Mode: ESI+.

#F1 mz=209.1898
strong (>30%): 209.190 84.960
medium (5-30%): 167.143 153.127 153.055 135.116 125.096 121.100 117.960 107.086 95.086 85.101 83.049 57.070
Composition C14H25O+; not identified further. Estimated probability 1.00. It comes off at 5.3 min.
Ranked candidates for C14H26O2 [M+H-H2O]+: 2,4,7,9-Tetramethyl-5-decyne-4,7-diol, CC(C)CC(C)(O)C#CC(C)(O)CC(C)C, p=0.30 | none of these, p=0.70
Assigned peaks: 57.070 C4H9+ | 83.049 C5H7O+ | 85.101 C6H13+ | 95.086 C7H11+ | 107.086 C8H11+ | 121.100 C9H13+ | 125.096 C8H13O+ | 135.116 C10H15+ | 153.127 C10H17O+ | 167.143 C11H19O+ | 209.190 C14H25O+ (precursor)

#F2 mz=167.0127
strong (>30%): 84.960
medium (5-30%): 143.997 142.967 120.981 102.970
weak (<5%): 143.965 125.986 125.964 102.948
Reads as inorganic or metal-containing ion. Estimated probability 0.80. It comes off at 5.3 min.

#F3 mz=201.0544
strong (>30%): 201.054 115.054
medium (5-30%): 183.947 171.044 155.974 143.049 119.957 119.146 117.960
Composition C12H9O3+; not identified further. This scan alone may not settle the call. Estimated probability 0.94. It comes off at 5.3 min.
Ranked candidates: Piperic Acid, O=C(O)C=CC=Cc1ccc2c(c1)OCO2 as [M+H-H2O]+, p=0.27 | 2-(6-ethenyl-2-benzofuran-1-yl)-2-oxoacetaldehyde, C=Cc1ccc2coc(C(=O)C=O)c2c1 as [M+H]+, p=0.03 | 2-[2-(1,3-benzodioxol-5-yl)ethenyl]cycloprop-2-en-1-one, O=c1cc1C=Cc1ccc2c(c1)OCO2 as [M+H]+, p=0.03 | none of these, p=0.67
Assigned peaks: 115.054 C9H7+ | 143.049 C10H7O+ | 171.044 C11H7O2+ | 201.054 C12H9O3+ (precursor)

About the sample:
Species: Homo sapiens
MS platform: Q Exactive
Method: C18 positive mode Q Exactive
Clinical group: sleep deprivation
Sampling clock time: 5:20
Material: blood plasma
Time: Visit1
Extract: methanol-water (4:1)
Dataset: ONR Primary - Human-Plasma
Keywords: GNPS, metabolomics, sleep, humans
